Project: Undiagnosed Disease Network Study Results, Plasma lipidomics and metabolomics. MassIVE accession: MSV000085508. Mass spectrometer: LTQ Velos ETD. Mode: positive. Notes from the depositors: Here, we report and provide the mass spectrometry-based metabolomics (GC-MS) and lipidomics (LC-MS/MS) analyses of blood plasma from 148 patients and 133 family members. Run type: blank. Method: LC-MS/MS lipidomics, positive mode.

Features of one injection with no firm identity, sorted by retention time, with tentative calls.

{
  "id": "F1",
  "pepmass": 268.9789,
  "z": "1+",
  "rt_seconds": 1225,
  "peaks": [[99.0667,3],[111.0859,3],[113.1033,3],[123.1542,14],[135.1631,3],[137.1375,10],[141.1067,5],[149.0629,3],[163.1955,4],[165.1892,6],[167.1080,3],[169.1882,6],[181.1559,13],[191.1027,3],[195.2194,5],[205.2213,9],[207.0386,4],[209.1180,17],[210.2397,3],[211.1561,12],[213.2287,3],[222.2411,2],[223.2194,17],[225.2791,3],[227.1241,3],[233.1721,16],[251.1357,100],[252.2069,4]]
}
Reads as inorganic or metal-containing ion. This scan alone may not settle the call. Confidence 0.78.

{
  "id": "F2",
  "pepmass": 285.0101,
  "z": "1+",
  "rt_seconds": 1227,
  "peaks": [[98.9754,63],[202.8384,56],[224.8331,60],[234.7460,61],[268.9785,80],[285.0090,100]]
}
Reads as inorganic or metal-containing ion. Confidence 0.65.

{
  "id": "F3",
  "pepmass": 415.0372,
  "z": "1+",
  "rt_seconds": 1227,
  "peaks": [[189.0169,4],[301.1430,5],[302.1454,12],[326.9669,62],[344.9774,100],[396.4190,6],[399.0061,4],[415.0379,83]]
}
Reads as inorganic or metal-containing ion. Confidence 0.80.

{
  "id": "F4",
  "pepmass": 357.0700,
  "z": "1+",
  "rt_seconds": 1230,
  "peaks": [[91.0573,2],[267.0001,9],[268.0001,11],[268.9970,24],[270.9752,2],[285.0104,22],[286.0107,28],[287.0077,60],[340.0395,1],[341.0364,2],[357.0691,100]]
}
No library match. Candidate ion formulas, none certain: C15H12F3N2O5+ 0.24.

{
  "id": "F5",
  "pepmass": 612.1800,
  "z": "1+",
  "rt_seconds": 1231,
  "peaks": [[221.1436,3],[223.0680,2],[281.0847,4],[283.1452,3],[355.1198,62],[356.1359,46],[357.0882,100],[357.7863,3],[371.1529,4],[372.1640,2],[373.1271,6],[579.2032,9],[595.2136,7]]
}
Reads as siloxane background ion. This scan alone may not settle the call. Confidence 0.93.

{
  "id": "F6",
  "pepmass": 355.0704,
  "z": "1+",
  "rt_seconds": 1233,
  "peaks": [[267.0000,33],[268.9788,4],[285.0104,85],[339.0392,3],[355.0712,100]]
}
Reads as siloxane background ion. Confidence 0.95.

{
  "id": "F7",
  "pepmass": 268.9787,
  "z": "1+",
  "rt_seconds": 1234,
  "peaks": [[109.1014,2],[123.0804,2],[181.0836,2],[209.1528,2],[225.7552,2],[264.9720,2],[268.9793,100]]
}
Reads as inorganic or metal-containing ion. This scan alone may not settle the call. Confidence 0.78.

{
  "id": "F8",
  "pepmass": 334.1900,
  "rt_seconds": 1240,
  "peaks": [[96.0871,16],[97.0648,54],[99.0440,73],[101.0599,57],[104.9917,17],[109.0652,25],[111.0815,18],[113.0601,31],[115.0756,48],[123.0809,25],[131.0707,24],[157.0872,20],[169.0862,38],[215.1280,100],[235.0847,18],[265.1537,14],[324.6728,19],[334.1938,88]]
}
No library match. No confident formula. Small ions: 131.0707 C6H11O3+, 123.0809 C8H11O+, 115.0756 C6H11O2+, 113.0601 C6H9O2+, 109.0652 C7H9O+, 101.0599 C5H9O2+.

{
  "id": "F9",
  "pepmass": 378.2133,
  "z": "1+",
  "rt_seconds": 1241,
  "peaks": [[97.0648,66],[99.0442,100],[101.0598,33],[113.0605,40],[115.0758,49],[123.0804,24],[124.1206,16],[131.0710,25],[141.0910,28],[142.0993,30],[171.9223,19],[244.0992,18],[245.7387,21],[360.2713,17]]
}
Best ion formula, uncertain: C17H32NO8+. This scan alone may not settle the call. Confidence 0.76.
Fragment ions: 141.0910: C8H13O2+; 131.0710: C6H11O3+; 123.0804: C8H11O+; 115.0758: C6H11O2+; 113.0605: C6H9O2+; 101.0598: C5H9O2+; 99.0442: C5H7O2+; 97.0648: C6H9O+

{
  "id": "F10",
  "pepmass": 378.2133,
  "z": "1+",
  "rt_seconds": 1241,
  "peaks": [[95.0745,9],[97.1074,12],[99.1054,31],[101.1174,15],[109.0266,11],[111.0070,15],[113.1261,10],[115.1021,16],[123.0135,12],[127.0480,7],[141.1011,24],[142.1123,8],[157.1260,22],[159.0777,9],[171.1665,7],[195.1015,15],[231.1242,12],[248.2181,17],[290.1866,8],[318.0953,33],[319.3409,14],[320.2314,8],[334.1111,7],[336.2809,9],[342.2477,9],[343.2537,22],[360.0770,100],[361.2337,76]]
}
Best ion formula, uncertain: C17H32NO8+. This scan alone may not settle the call.

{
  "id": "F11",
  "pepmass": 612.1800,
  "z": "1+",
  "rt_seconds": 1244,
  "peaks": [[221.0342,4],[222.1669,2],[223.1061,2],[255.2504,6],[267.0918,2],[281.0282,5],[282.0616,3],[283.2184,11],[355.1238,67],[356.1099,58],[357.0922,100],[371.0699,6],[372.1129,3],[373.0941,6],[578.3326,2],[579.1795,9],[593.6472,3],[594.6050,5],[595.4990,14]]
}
Reads as siloxane background ion. This scan alone may not settle the call. Confidence 0.78.

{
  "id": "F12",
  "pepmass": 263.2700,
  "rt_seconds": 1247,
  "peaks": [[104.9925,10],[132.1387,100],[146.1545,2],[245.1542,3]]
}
Best ion formula, uncertain: C14H35N2O2+. Confidence 0.74.
Fragment ions: 132.1387: C7H18NO+

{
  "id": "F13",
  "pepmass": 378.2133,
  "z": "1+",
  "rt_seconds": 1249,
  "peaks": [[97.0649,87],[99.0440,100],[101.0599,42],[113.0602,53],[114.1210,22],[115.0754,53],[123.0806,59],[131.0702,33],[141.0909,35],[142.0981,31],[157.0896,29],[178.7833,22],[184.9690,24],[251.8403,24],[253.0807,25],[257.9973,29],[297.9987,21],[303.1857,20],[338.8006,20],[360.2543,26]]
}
Best ion formula, uncertain: C17H32NO8+. This scan alone may not settle the call. Confidence 0.79.
Fragment ions: 157.0896: C11H11N+•; 141.0909: C8H13O2+; 131.0702: C6H11O3+; 123.0806: C8H11O+; 115.0754: C6H11O2+; 113.0602: C6H9O2+; 101.0599: C5H9O2+; 99.0440: C5H7O2+; 97.0649: C6H9O+

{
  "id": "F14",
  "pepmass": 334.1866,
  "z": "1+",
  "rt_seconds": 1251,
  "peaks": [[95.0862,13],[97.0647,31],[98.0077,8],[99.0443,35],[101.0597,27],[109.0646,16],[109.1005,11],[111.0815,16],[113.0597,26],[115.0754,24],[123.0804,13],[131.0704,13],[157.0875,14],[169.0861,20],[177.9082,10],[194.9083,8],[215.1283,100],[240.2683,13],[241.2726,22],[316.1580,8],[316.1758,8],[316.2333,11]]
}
Best ion formula, uncertain: C15H28NO7+. This spectrum alone may not be enough to confirm it. Confidence 0.81.
Fragment ions: 316.1758: C15H26NO6+; 215.1283: C11H19O4+; 169.0861: C9H13O3+; 131.0704: C6H11O3+; 123.0804: C8H11O+; 115.0754: C6H11O2+; 113.0597: C6H9O2+; 111.0815: C7H11O+; 109.1005: C8H13+; 109.0646: C7H9O+; 101.0597: C5H9O2+; 99.0443: C5H7O2+; 97.0647: C6H9O+; 95.0862: C7H11+

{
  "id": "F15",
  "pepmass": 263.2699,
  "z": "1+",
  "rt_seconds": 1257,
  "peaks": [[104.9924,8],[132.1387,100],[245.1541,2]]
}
Best ion formula, uncertain: C14H35N2O2+. Confidence 0.74.
Fragment ions: 132.1387: C7H18NO+

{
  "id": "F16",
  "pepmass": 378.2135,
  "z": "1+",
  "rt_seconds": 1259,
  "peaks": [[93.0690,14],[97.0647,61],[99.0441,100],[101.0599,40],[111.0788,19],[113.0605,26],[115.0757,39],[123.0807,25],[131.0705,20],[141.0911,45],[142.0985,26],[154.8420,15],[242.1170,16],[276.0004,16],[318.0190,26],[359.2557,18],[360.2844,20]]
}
Best ion formula, uncertain: C17H32NO8+. This scan alone may not settle the call. Confidence 0.79.
Fragment ions: 141.0911: C8H13O2+; 131.0705: C6H11O3+; 123.0807: C8H11O+; 115.0757: C6H11O2+; 113.0605: C6H9O2+; 101.0599: C5H9O2+; 99.0441: C5H7O2+; 97.0647: C6H9O+

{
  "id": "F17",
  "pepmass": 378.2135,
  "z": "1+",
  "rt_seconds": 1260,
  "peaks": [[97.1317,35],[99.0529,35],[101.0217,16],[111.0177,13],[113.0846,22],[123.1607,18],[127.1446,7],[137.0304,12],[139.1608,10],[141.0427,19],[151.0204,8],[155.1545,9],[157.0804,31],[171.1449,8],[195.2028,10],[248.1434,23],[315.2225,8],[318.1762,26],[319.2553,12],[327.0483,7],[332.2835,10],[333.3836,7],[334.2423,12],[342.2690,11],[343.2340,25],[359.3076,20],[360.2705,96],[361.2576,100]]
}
Best ion formula, uncertain: C17H32NO8+. This scan alone may not settle the call. Some main peaks are unassigned, so the spectrum may be mixed.

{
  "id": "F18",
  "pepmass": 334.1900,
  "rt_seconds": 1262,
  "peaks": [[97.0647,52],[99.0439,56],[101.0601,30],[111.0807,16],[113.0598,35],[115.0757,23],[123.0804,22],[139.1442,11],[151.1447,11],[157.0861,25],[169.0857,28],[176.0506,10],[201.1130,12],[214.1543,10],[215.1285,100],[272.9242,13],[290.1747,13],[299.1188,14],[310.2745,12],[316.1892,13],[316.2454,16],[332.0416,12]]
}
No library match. No confident formula. Small ions: 115.0757 C6H11O2+, 111.0807 C7H11O+, 101.0601 C5H9O2+.

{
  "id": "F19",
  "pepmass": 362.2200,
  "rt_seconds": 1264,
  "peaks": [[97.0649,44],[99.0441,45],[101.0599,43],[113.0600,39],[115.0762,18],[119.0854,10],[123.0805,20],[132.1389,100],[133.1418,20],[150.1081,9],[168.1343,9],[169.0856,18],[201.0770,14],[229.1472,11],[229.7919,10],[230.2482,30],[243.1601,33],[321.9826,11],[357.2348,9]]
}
Best ion formula, uncertain: C17H32NO7+. This scan alone may not settle the call. Confidence 0.83.
Fragment ions: 243.1601: C13H23O4+; 230.2482: C14H32NO+; 229.1472: C15H19NO+•; 201.0770: C9H13O5+; 169.0856: C9H13O3+; 123.0805: C8H11O+; 119.0854: C9H11+; 115.0762: C6H11O2+; 113.0600: C6H9O2+; 101.0599: C5H9O2+; 99.0441: C5H7O2+; 97.0649: C6H9O+
